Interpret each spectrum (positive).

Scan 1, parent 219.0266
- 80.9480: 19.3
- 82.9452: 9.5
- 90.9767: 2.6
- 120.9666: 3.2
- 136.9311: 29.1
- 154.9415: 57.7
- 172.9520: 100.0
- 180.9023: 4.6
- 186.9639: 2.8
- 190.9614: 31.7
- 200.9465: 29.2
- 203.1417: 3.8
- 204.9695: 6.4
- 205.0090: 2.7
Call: Reads as inorganic or metal-containing ion. Confidence 0.80. It comes off at 0.8 min.

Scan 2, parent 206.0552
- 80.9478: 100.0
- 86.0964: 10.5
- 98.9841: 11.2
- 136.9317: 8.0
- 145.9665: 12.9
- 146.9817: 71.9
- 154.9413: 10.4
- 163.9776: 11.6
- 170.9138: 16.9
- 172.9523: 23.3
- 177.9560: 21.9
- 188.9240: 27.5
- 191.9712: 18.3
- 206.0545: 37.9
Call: The ion is C5H14NNaO4P+. Some main peaks are unassigned, so the spectrum may be mixed. It comes off at 0.8 min.

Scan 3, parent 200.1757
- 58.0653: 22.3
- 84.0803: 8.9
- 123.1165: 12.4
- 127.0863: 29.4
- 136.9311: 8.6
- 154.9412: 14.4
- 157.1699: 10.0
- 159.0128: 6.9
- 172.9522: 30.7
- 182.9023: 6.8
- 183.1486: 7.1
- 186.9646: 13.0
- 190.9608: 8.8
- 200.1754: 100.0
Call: Ion C10H22N3O+, likely [M+H]+ of C10H21N3O; structure open. It comes off at 1.4 min.

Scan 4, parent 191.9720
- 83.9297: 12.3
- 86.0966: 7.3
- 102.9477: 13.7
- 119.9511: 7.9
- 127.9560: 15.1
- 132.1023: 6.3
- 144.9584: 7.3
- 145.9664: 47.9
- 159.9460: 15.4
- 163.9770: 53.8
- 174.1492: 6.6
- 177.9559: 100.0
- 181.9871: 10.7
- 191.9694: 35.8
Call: Reads as inorganic or metal-containing ion. Confidence 0.80. It comes off at 2.0 min.

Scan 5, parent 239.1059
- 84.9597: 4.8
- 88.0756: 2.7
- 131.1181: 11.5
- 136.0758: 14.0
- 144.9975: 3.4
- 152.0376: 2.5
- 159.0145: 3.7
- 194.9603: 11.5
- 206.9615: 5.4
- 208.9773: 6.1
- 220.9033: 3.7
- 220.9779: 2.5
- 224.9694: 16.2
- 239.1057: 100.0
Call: The ion is C8H19N2O4S+. It comes off at 2.4 min.

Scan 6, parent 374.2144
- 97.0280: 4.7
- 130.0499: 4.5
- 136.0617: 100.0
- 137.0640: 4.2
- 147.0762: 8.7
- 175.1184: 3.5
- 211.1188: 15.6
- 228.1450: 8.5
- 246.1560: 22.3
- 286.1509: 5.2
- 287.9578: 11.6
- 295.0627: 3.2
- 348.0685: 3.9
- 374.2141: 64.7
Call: Unassigned. It comes off at 1.0 min.

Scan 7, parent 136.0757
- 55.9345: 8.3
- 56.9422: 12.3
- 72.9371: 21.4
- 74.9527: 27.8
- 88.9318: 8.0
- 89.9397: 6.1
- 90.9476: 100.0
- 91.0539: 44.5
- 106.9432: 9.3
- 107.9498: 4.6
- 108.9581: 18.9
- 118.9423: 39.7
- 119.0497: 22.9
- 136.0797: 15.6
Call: The ion is C8H10NO+. May be an in-source fragment. It comes off at 1.3 min.

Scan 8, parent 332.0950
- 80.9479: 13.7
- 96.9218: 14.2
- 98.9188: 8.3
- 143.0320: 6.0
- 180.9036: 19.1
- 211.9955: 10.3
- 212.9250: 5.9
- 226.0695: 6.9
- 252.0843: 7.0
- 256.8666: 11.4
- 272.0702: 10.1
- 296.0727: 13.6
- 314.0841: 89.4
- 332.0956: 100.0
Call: Ion C11H19NNaO9+, likely [M+Na]+ of C11H19NO9; structure open. It comes off at 0.7 min.

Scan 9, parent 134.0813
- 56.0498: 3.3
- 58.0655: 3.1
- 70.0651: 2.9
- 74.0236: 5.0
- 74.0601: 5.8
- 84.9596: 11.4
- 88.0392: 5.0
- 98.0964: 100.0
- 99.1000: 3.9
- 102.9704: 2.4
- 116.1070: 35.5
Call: The ion is C5H12NO3+. Some main peaks are unassigned, so the spectrum may be mixed. It comes off at 0.7 min.

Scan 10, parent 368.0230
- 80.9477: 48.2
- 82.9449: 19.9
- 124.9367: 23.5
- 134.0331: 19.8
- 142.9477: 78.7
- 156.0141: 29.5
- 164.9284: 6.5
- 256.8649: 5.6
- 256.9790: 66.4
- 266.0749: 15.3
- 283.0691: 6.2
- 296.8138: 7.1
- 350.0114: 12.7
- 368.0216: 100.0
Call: Reads as inorganic or metal-containing ion. Confidence 0.80. It comes off at 0.8 min.

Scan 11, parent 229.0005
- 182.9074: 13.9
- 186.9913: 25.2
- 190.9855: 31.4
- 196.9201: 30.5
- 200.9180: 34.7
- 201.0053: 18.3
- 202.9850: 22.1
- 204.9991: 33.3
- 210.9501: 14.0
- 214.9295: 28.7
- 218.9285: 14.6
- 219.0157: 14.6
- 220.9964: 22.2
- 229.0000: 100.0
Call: Reads as inorganic or metal-containing ion. Confidence 0.65. It comes off at 2.2 min.

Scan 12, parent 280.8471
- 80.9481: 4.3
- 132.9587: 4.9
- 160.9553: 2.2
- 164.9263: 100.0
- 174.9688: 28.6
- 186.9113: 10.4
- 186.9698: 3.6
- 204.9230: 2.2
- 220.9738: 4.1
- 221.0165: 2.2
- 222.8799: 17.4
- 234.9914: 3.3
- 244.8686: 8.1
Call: Reads as inorganic or metal-containing ion. Confidence 0.80. It comes off at 0.8 min.

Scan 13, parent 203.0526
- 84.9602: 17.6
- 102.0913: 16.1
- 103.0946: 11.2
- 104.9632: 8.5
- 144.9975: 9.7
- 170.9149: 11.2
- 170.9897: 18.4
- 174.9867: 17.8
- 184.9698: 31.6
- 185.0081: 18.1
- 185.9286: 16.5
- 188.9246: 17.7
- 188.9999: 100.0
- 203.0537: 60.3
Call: Likely calcium adduct ion: CaC6H15N2OS+. Confidence 0.53. It comes off at 2.4 min.

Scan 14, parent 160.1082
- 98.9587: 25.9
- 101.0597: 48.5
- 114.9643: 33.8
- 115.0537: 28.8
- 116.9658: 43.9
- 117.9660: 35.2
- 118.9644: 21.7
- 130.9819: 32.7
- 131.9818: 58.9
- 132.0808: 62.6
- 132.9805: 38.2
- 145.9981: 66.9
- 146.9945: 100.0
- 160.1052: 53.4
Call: No annotation. It comes off at 2.6 min.

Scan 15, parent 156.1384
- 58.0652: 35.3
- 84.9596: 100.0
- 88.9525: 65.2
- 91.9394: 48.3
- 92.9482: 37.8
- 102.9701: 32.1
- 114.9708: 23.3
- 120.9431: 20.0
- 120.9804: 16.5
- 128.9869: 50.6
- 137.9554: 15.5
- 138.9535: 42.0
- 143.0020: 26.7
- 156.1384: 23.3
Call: Best ion formula, uncertain: C9H18NO+. Some main peaks are unassigned, so the spectrum may be mixed. It comes off at 2.0 min.

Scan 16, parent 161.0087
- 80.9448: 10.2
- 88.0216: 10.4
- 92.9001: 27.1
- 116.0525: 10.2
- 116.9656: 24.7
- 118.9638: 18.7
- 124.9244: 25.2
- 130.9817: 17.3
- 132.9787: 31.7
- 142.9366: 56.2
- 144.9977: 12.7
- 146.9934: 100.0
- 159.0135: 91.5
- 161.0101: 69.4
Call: Unknown. It comes off at 0.8 min.

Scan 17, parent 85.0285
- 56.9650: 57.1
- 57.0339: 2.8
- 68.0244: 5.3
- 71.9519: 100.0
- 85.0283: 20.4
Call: The ion is C4H5O2+. This scan alone may not settle the call. It comes off at 2.4 min.

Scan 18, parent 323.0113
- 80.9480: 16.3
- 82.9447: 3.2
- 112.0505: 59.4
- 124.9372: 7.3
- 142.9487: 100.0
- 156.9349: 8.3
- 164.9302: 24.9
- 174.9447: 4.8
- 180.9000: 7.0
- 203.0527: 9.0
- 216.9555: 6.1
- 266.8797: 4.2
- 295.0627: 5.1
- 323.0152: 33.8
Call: Reads as inorganic or metal-containing ion. Confidence 0.80. It comes off at 0.8 min.

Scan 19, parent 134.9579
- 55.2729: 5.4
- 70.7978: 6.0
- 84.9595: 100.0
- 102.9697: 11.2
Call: Reads as inorganic or metal-containing ion. This scan alone may not settle the call. Confidence 0.78. It comes off at 2.1 min.

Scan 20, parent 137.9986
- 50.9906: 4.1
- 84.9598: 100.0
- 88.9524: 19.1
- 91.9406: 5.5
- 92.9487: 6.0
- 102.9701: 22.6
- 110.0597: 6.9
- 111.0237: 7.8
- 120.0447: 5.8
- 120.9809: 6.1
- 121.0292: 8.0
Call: Reads as inorganic or metal-containing ion. Confidence 0.80. It comes off at 2.7 min.

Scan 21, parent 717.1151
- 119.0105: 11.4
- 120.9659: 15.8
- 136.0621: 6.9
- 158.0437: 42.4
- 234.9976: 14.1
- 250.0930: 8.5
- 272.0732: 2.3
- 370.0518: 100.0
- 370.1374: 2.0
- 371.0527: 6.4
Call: The ion is C20H28N10NaO14P2+. It comes off at 1.0 min.

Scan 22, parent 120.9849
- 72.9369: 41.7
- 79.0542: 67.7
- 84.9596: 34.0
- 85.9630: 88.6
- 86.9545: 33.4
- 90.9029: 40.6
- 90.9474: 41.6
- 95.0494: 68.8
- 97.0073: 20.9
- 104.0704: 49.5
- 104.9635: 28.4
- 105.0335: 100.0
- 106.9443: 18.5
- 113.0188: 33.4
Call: Unknown. It comes off at 3.0 min.

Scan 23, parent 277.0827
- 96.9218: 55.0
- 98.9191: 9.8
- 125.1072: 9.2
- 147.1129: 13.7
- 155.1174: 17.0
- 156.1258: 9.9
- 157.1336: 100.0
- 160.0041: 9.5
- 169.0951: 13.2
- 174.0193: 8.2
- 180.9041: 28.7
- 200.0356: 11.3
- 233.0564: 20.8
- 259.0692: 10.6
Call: Not annotated. It comes off at 0.7 min.

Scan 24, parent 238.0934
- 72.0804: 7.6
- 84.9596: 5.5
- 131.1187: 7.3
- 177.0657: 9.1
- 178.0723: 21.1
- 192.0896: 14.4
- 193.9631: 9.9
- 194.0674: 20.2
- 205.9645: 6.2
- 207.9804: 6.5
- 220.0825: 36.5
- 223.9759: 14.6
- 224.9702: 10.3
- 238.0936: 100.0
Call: Ion C9H12N5O3+, likely [M+H]+ of C9H11N5O3; structure open. It comes off at 2.1 min.

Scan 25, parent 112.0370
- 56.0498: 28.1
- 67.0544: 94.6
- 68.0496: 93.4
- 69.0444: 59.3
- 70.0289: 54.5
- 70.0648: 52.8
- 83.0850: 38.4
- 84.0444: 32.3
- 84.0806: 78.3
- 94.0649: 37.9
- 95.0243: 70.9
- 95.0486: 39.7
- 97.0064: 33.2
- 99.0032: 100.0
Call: Best ion formula, uncertain: C3H7NNaO2+. Another ion of the same compound would help confirm this. It comes off at 0.8 min.

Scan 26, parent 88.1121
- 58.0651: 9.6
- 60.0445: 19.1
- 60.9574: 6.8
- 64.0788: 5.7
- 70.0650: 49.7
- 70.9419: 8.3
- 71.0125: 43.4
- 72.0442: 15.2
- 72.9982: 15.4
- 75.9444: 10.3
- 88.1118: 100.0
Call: Ion C5H14N+, likely [M+H]+ of C5H13N; structure open. It comes off at 1.2 min.

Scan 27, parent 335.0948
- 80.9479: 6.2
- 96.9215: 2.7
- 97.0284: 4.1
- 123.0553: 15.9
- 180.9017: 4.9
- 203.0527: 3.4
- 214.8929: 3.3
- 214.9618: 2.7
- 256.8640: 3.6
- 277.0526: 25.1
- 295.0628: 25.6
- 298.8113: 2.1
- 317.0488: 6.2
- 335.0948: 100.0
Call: Precursor loses C5H8O4 to 203.0527. It comes off at 0.7 min.

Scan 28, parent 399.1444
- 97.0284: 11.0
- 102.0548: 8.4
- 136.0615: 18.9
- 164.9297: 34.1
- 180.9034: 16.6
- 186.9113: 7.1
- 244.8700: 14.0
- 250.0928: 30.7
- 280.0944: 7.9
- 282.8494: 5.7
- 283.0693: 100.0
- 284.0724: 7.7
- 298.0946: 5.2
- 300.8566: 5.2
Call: Best ion formula, uncertain: C15H23N6O5S+. Some main peaks are unassigned, so the spectrum may be mixed. It comes off at 0.6 min.

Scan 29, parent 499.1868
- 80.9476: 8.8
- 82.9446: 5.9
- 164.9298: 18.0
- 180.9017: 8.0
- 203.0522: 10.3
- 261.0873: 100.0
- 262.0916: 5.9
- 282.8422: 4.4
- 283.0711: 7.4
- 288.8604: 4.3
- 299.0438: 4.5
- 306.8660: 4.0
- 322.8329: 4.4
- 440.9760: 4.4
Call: [2M+Na]+ of C8H18N2O4S; best candidate, uncertain: 4-(2-Hydroxyethyl)-1-piperazineethanesulfonic acid, O=S(=O)(O)CCN1CCN(CCO)CC1. Another ion of the same compound would help confirm this. Confidence 0.68. It comes off at 0.7 min.
Peaks:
- m/z 283.0711 C7H15N4O6S+

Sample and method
Organism or sample type: Mus musculus
MS platform: Q Exactive HF
Study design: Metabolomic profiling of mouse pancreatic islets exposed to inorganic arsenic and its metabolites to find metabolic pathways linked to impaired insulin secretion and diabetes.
Sample metadata: material: pancreatic islets
Study: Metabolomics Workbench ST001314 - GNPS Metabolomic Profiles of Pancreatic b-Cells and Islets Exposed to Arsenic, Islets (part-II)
